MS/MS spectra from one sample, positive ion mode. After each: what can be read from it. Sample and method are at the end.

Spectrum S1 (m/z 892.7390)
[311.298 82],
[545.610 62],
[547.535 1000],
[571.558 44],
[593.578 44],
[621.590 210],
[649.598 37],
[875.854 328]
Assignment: Ion formula C57H98NO6+; adduct and structure open. Likely class: Glycerolipids. This scan alone may not settle the call. Retention 1585 s.

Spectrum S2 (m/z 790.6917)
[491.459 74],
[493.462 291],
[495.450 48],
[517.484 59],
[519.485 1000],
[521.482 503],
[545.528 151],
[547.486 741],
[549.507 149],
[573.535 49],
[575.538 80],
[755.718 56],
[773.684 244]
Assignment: Ion formula probably C49H92NO6+. Retention 1586 s.

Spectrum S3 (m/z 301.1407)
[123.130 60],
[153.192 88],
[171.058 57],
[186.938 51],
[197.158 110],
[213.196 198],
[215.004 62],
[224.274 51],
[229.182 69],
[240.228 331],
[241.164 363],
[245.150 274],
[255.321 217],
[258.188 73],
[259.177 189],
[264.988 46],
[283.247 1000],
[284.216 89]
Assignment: Ion formula probably C16H22NaO4+. This scan alone may not settle the call. Some main peaks are unassigned, so the spectrum may be mixed. Retention 1587 s.

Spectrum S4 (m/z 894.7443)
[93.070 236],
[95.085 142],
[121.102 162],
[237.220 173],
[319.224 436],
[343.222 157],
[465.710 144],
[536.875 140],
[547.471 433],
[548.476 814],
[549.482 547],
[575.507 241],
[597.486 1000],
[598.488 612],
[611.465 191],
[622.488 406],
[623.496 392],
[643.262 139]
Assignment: Ion formula probably C57H98NO6+. What was isolated is the M+2 isotope of that ion. Retention 1588 s.

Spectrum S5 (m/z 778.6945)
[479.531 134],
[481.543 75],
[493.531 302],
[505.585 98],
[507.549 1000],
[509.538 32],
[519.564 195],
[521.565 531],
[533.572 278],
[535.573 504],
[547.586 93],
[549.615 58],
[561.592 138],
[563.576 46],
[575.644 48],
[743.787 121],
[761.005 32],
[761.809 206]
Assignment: Ion formula C48H92NO6+; adduct and structure open. This scan alone may not settle the call. Retention 1590 s.

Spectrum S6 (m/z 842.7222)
[261.220 37],
[311.281 57],
[493.426 46] C31H57O4+,
[519.465 378] C33H61NO3+•,
[521.490 33],
[542.525 34],
[543.487 75],
[545.505 246],
[547.481 925],
[571.498 489] C37H65NO3+•,
[573.502 221],
[575.537 35],
[597.601 32],
[599.516 165],
[807.741 146],
[825.741 1000]
Assignment: Ion formula probably C53H96NO6+. Likely class: Glycerolipids. Retention 1591 s.

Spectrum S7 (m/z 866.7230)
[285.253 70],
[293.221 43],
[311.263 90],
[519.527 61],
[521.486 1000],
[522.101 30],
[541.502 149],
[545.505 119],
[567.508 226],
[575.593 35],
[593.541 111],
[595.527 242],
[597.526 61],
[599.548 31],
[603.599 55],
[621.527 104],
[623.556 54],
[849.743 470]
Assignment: Ion formula probably C55H96NO6+. Some main peaks are unassigned, so the spectrum may be mixed. Retention 1592 s.

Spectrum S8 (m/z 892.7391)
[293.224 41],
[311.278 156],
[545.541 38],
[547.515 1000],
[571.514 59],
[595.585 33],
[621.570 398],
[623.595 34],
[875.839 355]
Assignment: Ion formula probably C57H98NO6+. This scan alone may not settle the call. Retention 1594 s.

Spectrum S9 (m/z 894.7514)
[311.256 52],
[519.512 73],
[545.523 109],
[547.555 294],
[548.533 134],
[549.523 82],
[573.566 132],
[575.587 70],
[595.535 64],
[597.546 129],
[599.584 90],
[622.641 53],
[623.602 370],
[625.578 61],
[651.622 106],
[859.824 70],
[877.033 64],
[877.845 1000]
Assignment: Ion formula probably C57H100NO6+. This scan alone may not settle the call. Retention 1599 s.

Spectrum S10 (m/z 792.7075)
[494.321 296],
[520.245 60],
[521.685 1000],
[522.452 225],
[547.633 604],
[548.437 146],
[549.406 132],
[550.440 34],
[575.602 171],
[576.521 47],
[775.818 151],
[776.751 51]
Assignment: Ion formula probably C49H94NO6+. Retention 1599 s.

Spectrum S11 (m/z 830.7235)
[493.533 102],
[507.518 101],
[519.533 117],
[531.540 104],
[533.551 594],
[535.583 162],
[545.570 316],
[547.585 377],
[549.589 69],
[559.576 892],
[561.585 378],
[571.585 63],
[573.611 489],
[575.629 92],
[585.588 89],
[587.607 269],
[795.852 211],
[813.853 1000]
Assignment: Ion formula probably C52H96NO6+. This scan alone may not settle the call. Retention 1600 s.

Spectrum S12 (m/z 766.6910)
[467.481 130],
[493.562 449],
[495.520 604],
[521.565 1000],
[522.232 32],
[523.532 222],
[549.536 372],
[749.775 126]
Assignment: Ion formula probably C47H92NO6+. Retention 1602 s.

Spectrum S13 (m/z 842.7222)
[269.265 32],
[287.271 61],
[311.258 52] C19H35O3+,
[519.488 237],
[521.493 1000] C34H65O3+,
[543.505 46],
[545.513 174] C33H69O5+,
[547.493 473] C32H67O6+,
[569.500 44],
[571.519 446],
[573.539 393],
[575.542 231] C38H71O3+,
[597.542 122],
[599.570 110],
[601.566 37],
[807.768 101],
[825.771 871]
Assignment: Ion formula probably C53H96NO6+. Likely class: Glycerolipids. Retention 1602 s.

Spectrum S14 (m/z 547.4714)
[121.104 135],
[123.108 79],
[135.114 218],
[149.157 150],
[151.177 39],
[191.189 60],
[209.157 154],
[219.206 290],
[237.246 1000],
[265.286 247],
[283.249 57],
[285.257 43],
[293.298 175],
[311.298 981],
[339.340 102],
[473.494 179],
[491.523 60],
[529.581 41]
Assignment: Ion formula probably C35H63O4+. Some main peaks are unassigned, so the spectrum may be mixed. Retention 1604 s.

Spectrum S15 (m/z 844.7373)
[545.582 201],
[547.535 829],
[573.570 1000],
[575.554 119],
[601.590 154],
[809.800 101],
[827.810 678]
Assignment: Ion formula C53H98NO6+; adduct and structure open. This scan alone may not settle the call. Retention 1609 s.

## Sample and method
Organism: Homo sapiens
MS platform: LTQ Orbitrap Velos
Preparation in this study: Lipids extracted from cell monolayers by chloroform/methanol (MPLEx); lipid phase analysed by LC-MS/MS on an LTQ Orbitrap Velos, positive mode.
This injection: material: hepatocarcinoma cell line cells; time: 24 h; method: lipidomics LC-MS/MS positive mode, LTQ Orbitrap Velos; treatment: mock infection (no virus); extract: chloroform/methanol lipid phase (MPLEx)
Data set: Hepatocarcinoma cell line Lipidome response to Ebola (GNPS)
